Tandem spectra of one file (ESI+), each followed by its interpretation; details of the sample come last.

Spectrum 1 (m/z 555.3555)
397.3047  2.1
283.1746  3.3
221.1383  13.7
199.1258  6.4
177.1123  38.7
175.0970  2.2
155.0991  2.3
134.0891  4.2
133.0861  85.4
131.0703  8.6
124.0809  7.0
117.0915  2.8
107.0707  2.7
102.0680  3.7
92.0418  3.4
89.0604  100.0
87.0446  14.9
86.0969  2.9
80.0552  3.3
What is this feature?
By mass alone: 89.0604 C4H9O2+, 87.0446 C4H7O2+. No formula scored well. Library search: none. Retention 504 s.

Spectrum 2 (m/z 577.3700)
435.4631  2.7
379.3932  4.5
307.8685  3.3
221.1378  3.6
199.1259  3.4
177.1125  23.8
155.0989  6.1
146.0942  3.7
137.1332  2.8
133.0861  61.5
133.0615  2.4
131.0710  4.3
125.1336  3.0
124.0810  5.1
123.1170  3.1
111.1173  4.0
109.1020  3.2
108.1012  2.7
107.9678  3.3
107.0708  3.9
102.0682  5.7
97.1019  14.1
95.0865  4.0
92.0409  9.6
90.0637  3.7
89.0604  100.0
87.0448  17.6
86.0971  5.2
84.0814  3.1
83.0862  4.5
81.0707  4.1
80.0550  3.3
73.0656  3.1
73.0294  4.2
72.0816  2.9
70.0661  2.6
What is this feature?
By mass alone: 97.1019 C7H13+, 89.0604 C4H9O2+, 87.0448 C4H7O2+, 86.0971 C5H12N+. Formula candidates: C28H53N2O10+ (85% of fragment height). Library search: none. Retention 506 s.

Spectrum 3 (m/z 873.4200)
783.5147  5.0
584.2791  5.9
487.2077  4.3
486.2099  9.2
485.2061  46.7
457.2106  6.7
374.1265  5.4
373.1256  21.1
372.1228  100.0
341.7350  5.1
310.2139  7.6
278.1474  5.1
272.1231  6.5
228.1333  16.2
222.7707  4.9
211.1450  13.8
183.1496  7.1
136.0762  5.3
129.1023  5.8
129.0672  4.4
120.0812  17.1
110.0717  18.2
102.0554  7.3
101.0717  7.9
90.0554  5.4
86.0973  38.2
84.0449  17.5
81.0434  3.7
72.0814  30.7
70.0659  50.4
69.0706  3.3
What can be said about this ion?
By mass alone: 120.0812 C8H10N+, 110.0717 C5H8N3+, 102.0554 C4H8NO2+, 101.0717 C4H9N2O+, 90.0554 C3H8NO2+, 86.0973 C5H12N+, 84.0449 C4H6NO+, 72.0814 C4H10N+, 70.0659 C4H8N+. No formula scored well. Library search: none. Retention 513 s.

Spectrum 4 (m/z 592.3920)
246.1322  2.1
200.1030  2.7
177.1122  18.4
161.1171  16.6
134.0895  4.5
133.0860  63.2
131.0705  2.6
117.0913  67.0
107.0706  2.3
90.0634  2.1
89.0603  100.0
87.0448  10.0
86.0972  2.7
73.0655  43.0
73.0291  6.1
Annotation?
Tentatively CCOCCOCCOCCOCCOCCOCCOCCOCCOCCOCCOCCOCCO (C26H54O13, [M+NH4]+). Likely class: Organooxygen compounds. Confidence 0.62. Retention 514 s.
Peaks:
73.0291 C3H5O2+
73.0655 C4H9O+
87.0448 C4H7O2+
89.0603 C4H9O2+
117.0913 C6H13O2+
133.0860 C6H13O3+
161.1171 C8H17O3+
177.1122 C8H17O4+
Structure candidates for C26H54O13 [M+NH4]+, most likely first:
CCOCCOCCOCCOCCOCCOCCOCCOCCOCCOCCOCCOCCO 62%
not listed 38%

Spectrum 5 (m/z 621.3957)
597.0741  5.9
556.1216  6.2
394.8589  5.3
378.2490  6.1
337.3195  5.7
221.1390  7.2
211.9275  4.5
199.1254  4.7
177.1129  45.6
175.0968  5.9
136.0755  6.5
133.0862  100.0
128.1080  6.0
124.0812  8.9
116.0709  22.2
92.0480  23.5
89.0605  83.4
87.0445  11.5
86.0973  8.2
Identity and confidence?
By mass alone: 128.1080 C7H14NO+, 116.0709 C5H10NO2+, 89.0605 C4H9O2+, 87.0445 C4H7O2+, 86.0973 C5H12N+. Formula candidates: C30H57N2O11+ (76% of fragment height). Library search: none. Retention 510 s.

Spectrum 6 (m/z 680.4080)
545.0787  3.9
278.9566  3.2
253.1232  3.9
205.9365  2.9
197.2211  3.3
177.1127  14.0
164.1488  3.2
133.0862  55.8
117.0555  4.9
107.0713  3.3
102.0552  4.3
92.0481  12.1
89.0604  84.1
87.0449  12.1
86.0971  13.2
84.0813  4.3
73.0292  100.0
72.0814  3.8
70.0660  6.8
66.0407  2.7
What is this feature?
Likely formula C29H58O16 ([M+NH4]+, ion C29H62NO16+). Likely class: Carboxylic acids and derivatives. Confidence 0.88. Retention 507 s.
Peaks:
73.0292 C3H5O2+
87.0449 C4H7O2+
89.0604 C4H9O2+
117.0555 C5H9O3+
133.0862 C6H13O3+
177.1127 C8H17O4+
Structure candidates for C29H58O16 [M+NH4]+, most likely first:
O=COCCOCCOCCOCCOCCOCCOCCOCCOCCOCCOCCOCCOCCOCCO (in silico) 18%
O=C(O)CCOCCOCCOCCOCCOCCOCCOCCOCCOCCOCCOCCOCCOCCO 7%
COC(=O)COCCOCCOCCOCCOCCOCCOCCOCCOCCOCCOCCOCCOCCO 4%
not listed 71%

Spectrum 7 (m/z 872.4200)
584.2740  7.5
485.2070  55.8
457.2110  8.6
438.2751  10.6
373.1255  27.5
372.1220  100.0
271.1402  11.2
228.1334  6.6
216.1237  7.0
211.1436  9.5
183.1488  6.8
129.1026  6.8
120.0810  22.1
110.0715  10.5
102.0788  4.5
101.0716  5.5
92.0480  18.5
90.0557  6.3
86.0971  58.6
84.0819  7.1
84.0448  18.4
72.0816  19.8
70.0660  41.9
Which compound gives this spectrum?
By mass alone: 120.0810 C8H10N+, 110.0715 C5H8N3+, 101.0716 C4H9N2O+, 90.0557 C3H8NO2+, 86.0971 C5H12N+, 84.0819 C5H10N+, 84.0448 C4H6NO+, 72.0816 C4H10N+, 70.0660 C4H8N+. No formula scored well. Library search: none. Retention 512 s.

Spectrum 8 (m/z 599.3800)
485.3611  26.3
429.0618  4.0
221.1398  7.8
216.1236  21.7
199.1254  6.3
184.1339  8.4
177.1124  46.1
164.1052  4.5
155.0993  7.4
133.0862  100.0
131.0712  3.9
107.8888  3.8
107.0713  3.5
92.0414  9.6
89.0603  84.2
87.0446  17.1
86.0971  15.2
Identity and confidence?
By mass alone: 89.0603 C4H9O2+, 87.0446 C4H7O2+, 86.0971 C5H12N+. No formula scored well. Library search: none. Retention 509 s.

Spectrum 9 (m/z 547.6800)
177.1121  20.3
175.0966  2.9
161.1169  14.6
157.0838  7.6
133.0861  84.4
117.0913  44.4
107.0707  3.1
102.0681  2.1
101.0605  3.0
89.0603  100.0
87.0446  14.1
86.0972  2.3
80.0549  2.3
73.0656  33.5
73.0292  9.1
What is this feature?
By mass alone: 89.0603 C4H9O2+, 87.0446 C4H7O2+, 73.0656 C4H9O+, 73.0292 C3H5O2+. No formula scored well. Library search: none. Retention 512 s.

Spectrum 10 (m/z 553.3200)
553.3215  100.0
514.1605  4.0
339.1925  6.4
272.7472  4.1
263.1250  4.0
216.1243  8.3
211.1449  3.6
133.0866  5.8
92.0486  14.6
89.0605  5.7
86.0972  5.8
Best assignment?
By mass alone: 133.0866 C6H13O3+, 89.0605 C4H9O2+, 86.0972 C5H12N+. No formula scored well. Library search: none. Retention 511 s.

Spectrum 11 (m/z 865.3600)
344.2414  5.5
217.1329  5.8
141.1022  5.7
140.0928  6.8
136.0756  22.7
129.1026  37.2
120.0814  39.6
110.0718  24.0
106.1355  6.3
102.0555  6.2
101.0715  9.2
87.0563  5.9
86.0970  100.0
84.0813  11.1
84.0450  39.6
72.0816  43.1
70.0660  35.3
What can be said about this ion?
By mass alone: 120.0814 C8H10N+, 110.0718 C5H8N3+, 102.0555 C4H8NO2+, 101.0715 C4H9N2O+, 87.0563 C3H7N2O+, 86.0970 C5H12N+, 84.0813 C5H10N+, 84.0450 C4H6NO+, 72.0816 C4H10N+, 70.0660 C4H8N+. No formula scored well. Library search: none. Retention 515 s.

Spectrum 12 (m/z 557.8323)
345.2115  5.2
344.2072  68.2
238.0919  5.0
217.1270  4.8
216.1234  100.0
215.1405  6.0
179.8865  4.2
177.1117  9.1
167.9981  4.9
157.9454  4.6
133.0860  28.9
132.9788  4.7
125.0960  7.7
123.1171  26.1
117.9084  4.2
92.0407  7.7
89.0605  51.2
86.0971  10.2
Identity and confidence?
By mass alone: 123.1171 C9H15+, 89.0605 C4H9O2+, 86.0971 C5H12N+. No formula scored well. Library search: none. Retention 504 s.

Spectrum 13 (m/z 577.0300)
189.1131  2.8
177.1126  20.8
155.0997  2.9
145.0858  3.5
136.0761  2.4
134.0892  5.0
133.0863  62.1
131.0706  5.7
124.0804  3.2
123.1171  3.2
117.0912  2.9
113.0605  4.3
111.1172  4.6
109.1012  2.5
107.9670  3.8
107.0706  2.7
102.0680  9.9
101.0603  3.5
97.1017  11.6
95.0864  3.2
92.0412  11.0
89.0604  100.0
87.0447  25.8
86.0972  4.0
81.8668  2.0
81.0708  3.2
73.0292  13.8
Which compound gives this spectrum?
By mass alone: 97.1017 C7H13+, 89.0604 C4H9O2+, 87.0447 C4H7O2+, 73.0292 C3H5O2+. No formula scored well. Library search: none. Retention 515 s.

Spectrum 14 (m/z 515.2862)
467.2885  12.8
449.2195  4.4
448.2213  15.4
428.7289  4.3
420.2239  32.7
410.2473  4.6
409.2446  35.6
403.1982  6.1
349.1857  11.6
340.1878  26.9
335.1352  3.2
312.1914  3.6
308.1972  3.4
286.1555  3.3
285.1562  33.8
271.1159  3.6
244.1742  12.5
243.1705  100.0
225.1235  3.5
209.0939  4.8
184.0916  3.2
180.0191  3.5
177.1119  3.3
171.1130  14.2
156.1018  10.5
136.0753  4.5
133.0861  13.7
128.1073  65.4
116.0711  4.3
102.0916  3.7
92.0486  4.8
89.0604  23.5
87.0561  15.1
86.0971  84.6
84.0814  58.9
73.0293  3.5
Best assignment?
By mass alone: 89.0604 C4H9O2+, 87.0561 C3H7N2O+, 86.0971 C5H12N+, 84.0814 C5H10N+. No formula scored well. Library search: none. Retention 512 s.

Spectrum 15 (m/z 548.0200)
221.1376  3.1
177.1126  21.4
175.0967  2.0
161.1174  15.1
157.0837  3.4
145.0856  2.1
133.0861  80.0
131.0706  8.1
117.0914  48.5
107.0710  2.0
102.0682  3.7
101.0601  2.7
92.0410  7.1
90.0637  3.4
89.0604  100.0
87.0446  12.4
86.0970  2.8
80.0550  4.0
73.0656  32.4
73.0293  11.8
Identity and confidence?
By mass alone: 89.0604 C4H9O2+, 87.0446 C4H7O2+, 73.0656 C4H9O+, 73.0293 C3H5O2+. No formula scored well. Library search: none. Retention 513 s.

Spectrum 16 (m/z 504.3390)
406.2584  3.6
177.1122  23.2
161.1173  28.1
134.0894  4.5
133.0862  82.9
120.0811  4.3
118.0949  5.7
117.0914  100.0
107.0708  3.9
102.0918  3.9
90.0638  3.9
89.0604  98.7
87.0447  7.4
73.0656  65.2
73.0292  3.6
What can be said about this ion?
Tentatively CCOCCOCCOCCOCCOCCOCCOCCOCCOCCOCCO (C22H46O11, [M+NH4]+). Likely class: Organooxygen compounds. Confidence 0.61. Retention 504 s.
Peaks:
73.0656 C4H9O+
87.0447 C4H7O2+
89.0604 C4H9O2+
117.0914 C6H13O2+
133.0862 C6H13O3+
161.1173 C8H17O3+
177.1122 C8H17O4+
Structure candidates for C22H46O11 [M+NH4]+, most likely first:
CCOCCOCCOCCOCCOCCOCCOCCOCCOCCOCCO 61%
not listed 39%

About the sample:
Organism or sample type: Nostoc punctiforme
Mass spectrometer: Q Exactive
Preparation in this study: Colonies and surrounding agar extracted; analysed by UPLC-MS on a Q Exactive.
Extract: colony and surrounding agar
Genotype: wild type
Strain: ATCC 29133 (PCC 73102)
Data set: Nostoc punctiforme ATCC 29133
Accession: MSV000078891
